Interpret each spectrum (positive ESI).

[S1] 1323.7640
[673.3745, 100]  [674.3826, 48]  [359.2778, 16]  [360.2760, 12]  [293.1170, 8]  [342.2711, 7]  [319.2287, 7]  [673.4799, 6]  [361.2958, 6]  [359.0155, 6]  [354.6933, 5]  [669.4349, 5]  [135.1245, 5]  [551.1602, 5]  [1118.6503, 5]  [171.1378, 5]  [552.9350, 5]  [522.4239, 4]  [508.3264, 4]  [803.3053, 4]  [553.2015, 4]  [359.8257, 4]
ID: Ion formula probably C64H116NaO26+. Another ion of the same compound would help confirm this. Much of the strong signal is not assigned to this ion. tR 418 s.

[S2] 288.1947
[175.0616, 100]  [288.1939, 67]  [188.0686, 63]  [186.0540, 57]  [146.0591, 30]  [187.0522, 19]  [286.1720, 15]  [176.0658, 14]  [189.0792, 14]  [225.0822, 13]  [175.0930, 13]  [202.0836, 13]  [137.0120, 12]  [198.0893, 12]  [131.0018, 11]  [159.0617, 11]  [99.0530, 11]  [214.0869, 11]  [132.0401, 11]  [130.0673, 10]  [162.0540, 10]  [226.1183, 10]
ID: Ion formula probably C18H26NO2+. Much of the strong signal is not assigned to this ion. tR 476 s.

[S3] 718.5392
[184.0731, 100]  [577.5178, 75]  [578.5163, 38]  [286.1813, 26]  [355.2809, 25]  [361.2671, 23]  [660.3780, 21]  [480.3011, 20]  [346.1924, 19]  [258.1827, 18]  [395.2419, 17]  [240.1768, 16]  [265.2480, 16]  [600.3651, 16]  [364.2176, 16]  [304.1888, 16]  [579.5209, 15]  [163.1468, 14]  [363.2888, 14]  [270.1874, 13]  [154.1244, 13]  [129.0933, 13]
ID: Ion formula probably C39H77NO8P+. Class: Glycerophospholipids. (p = 0.89). tR 484 s.
Fragment ions: 163.1468 C12H19+ | 184.0731 C5H15NO4P+ | 240.1768 C17H22N+ | 270.1874 C18H24NO+ | 286.1813 C18H24NO2+ | 363.2888 C23H39O3+ | 577.5178 C37H69O4+ (loss of C2H8NO4P) | 578.5163 C36H68NO4+ (loss of C3H9O4P)

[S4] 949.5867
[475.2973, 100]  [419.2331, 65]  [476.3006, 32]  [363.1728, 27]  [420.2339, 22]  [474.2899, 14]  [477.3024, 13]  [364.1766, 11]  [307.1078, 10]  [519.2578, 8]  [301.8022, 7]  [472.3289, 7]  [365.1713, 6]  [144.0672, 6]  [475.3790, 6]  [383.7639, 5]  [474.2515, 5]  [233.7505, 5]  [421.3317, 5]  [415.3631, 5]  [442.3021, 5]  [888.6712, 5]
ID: Ion formula probably C56H87O8P2+. Another ion of the same compound would help confirm this. (p = 0.71). tR 492 s.
Fragment ions: 421.3317 C26H45O4+

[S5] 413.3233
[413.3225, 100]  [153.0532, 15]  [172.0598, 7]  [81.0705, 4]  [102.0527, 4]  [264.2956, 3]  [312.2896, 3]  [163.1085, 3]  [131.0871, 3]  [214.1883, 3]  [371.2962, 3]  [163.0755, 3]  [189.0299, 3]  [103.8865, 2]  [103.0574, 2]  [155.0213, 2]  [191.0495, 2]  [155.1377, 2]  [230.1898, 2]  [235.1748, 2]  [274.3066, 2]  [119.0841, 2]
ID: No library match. Formula: undetermined. Small ions: 81.0705 C6H9+. tR 514 s.

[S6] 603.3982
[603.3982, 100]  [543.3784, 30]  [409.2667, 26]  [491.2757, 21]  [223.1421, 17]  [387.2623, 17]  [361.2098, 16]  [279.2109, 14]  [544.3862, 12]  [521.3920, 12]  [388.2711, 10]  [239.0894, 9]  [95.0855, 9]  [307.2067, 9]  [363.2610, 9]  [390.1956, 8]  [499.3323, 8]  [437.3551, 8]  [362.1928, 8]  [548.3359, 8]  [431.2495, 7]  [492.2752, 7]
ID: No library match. Formula: undetermined. Neutral losses: C2H4O2 to 543.3784. Small ions: 95.0855 C7H11+. tR 527 s.

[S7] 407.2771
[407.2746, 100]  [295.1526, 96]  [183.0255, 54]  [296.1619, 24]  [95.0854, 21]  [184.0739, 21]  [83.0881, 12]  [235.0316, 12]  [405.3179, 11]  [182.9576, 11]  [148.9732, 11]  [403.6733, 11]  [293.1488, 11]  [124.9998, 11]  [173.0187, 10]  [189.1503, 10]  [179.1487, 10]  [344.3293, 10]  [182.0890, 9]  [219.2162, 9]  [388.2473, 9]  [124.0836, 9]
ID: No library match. Formula: undetermined. Small ions: 95.0854 C7H11+. tR 551 s.

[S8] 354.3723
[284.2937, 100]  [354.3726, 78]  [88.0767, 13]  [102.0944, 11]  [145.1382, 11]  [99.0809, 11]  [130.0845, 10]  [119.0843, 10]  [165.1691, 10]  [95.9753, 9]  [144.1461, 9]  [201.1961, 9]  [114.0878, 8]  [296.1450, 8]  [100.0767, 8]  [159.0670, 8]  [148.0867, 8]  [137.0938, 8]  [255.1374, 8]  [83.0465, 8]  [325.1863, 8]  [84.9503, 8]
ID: Likely amylamine-C18:0, CCCCCCCCCCCCCCCCCC(=O)NCCCCC or a close isomer (C23H47NO, [M+H]+). (p = 0.75). tR 614 s.
Structure candidates for C23H47NO [M+H]+, most likely first: amylamine-C18:0, CCCCCCCCCCCCCCCCCC(=O)NCCCCC, p=0.14 | N-(3-methylbutyl)octadecanamide, CCCCCCCCCCCCCCCCCC(=O)NCCC(C)C, p=0.09 | N-undecyldodecanamide, CCCCCCCCCCCNC(=O)CCCCCCCCCCC, p=0.05 | none of these, p=0.72
Fragment ions: 88.0767 C4H10NO+ | 99.0809 C6H11O+ | 100.0767 C5H10NO+ | 284.2937 C18H38NO+ (loss of C5H10) | 354.3726 precursor

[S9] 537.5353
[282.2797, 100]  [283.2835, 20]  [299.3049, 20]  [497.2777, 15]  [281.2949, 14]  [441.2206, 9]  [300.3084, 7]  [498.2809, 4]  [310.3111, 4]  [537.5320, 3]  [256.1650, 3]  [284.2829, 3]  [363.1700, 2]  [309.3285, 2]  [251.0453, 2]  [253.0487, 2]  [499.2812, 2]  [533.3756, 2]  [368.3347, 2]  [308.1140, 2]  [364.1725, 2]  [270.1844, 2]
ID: Tentatively N-[2-(hexadecanoylamino)ethyl]hexadecanamide, CCCCCCCCCCCCCCCC(=O)NCCNC(=O)CCCCCCCCCCCCCCC or a related isomer (C34H68N2O2, [M+H]+). This scan alone may not settle the call. (p = 0.56). tR 625 s.
Structure candidates for C34H68N2O2 [M+H]+, most likely first: N-[2-(hexadecanoylamino)ethyl]hexadecanamide, CCCCCCCCCCCCCCCC(=O)NCCNC(=O)CCCCCCCCCCCCCCC, p=0.56 | 2-hexyl-N-[2-(2-hexyldecanoylamino)ethyl]decanamide, CCCCCCCCC(CCCCCC)C(=O)NCCNC(=O)C(CCCCCC)CCCCCCCC, p=0.03 | none of these, p=0.41
Fragment ions: 281.2949 C18H37N2+ | 282.2797 C18H36NO+ | 299.3049 C18H39N2O+ | 537.5320 precursor

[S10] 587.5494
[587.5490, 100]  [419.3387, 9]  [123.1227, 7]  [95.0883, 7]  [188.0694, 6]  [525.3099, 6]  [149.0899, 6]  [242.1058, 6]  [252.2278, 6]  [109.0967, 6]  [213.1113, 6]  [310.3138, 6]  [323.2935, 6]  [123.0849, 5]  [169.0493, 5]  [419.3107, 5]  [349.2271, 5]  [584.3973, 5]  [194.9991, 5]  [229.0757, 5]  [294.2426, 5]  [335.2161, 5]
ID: Ion formula C36H72N2NaO2+; adduct and structure open. Another ion of the same compound would help confirm this. tR 627 s.

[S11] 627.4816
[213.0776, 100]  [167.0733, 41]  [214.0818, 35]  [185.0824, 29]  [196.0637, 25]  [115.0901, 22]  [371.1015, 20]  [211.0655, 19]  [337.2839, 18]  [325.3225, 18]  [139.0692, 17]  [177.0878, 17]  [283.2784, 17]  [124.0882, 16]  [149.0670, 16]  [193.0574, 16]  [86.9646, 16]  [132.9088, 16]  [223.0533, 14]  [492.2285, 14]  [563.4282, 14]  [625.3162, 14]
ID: Ion formula probably C36H67O8+. Another ion of the same compound would help confirm this. Much of the strong signal is not assigned to this ion. tR 667 s.

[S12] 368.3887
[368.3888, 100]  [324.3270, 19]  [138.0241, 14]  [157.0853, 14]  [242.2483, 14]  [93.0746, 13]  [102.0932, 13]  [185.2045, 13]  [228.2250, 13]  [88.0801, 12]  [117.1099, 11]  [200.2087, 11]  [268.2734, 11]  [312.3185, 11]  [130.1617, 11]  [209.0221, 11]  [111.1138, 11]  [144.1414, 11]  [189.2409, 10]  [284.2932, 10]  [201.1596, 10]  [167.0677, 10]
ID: Ion formula probably C24H50NO+. tR 705 s.

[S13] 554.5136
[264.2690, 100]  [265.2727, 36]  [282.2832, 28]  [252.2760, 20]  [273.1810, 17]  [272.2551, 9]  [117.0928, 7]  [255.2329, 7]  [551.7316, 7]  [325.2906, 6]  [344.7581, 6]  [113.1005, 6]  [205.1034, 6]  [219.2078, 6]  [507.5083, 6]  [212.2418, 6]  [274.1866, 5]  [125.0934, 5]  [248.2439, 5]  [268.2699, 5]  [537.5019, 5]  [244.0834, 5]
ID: Probably Cer 34:1;O3, C34H67NO4, as [M+H]+. tR 707 s.

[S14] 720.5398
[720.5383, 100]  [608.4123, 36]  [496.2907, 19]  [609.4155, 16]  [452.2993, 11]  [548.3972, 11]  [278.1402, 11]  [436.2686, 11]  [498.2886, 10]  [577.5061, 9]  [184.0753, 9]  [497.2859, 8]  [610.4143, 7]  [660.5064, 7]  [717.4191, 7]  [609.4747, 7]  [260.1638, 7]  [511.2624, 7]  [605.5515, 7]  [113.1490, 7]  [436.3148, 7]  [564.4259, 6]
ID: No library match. Candidate ion formulas, none certain: C42H74NO8+ (63% of fragment height). tR 721 s.

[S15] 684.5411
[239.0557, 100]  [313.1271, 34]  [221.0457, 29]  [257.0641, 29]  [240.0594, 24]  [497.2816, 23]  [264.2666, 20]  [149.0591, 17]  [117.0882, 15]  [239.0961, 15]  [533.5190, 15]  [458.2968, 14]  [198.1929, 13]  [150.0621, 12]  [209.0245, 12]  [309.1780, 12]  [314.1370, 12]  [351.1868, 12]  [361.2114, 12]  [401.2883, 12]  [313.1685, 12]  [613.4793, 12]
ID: Ion formula probably C39H74NO8+. (p = 0.54). tR 730 s.
Fragment ions: 149.0591 C9H9O2+ | 221.0457 C11H9O5+ | 239.0557 C11H11O6+ | 257.0641 C11H13O7+ | 264.2666 C18H34N+ | 313.1271 C15H21O7+ | 401.2883 C22H41O6+ | 613.4793 C39H65O5+ (loss of H9NO3)

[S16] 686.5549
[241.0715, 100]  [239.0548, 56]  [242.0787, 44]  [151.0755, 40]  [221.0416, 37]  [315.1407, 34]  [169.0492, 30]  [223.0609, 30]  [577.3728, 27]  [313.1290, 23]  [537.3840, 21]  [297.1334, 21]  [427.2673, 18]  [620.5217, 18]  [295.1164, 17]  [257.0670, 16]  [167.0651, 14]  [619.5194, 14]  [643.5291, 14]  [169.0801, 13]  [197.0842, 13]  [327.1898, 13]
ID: Ion formula probably C39H76NO8+. (p = 0.60). tR 738 s.
Fragment ions: 151.0755 C9H11O2+ | 169.0492 C8H9O4+ | 223.0609 C11H11O5+ | 239.0548 C11H11O6+ | 241.0715 C11H13O6+ | 257.0670 C11H13O7+ | 295.1164 C15H19O6+ | 297.1334 C15H21O6+ | 313.1290 C15H21O7+ | 619.5194 C35H71O8+ (loss of C4H5N) | 620.5217 C38H70NO5+ (loss of CH6O3)

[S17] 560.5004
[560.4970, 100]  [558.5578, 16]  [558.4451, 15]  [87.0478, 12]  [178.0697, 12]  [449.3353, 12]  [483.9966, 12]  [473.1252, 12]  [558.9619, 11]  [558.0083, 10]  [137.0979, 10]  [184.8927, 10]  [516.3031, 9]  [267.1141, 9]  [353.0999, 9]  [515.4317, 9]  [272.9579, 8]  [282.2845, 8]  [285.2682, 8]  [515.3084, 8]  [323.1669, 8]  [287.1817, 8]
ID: Ion formula C34H67NNaO3+; adduct and structure open. Another ion of the same compound would help confirm this. tR 749 s.

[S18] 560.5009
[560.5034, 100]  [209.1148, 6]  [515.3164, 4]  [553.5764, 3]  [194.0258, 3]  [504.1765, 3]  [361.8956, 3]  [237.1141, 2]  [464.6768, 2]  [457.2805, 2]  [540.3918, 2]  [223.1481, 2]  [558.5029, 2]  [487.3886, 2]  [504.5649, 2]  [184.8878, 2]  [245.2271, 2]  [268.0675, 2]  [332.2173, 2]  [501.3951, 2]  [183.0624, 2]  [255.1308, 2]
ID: Ion formula C34H67NNaO3+; adduct and structure open. Another ion of the same compound would help confirm this. tR 752 s.

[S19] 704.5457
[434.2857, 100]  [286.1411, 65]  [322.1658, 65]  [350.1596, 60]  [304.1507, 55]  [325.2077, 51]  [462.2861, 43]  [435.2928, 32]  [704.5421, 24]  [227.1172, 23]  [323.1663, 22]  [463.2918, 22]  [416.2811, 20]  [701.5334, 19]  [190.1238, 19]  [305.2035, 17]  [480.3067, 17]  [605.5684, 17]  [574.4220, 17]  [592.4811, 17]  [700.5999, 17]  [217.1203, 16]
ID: Ion formula probably C42H74NO7+. This scan alone may not settle the call. (p = 0.79). tR 759 s.
Fragment ions: 190.1238 C12H16NO+ | 322.1658 C17H24NO5+ | 350.1596 C18H24NO6+ | 416.2811 C25H38NO4+ | 462.2861 C26H40NO6+ | 704.5421 precursor

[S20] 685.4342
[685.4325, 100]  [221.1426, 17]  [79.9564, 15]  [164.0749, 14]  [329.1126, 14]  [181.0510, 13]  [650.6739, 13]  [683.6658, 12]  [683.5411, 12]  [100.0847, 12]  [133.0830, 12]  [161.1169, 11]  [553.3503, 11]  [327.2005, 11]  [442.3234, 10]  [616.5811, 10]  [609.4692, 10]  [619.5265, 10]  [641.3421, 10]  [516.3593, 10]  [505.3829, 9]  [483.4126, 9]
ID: Ion formula C42H63NaO4P+; adduct and structure open. Another ion of the same compound would help confirm this. tR 766 s.

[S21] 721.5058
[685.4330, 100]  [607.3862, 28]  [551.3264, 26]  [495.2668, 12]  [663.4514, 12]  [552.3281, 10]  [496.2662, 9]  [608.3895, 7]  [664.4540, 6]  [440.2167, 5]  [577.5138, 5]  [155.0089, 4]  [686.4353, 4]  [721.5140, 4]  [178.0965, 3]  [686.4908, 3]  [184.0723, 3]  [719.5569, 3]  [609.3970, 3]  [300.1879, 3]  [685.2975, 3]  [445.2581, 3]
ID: Ion formula probably C44H70N2O4P+. Another ion of the same compound would help confirm this. Much of the strong signal is not assigned to this ion. tR 772 s.

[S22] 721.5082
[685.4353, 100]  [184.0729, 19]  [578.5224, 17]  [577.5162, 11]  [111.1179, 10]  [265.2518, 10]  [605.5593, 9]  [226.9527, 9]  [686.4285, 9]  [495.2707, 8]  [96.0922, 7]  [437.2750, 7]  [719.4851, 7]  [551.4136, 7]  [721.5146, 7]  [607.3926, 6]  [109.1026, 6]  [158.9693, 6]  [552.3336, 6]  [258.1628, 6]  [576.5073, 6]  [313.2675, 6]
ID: Ion formula probably C38H74O10P+. This scan alone may not settle the call. Much of the strong signal is not assigned to this ion. tR 791 s.

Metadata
Organism listed for the study: Homo sapiens
Instrument: maXis
Preparation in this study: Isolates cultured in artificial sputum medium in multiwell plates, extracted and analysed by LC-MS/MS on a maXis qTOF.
Run details: material: culture; medium: artificial sputum medium
Dataset: CF Strains ASM Media
MassIVE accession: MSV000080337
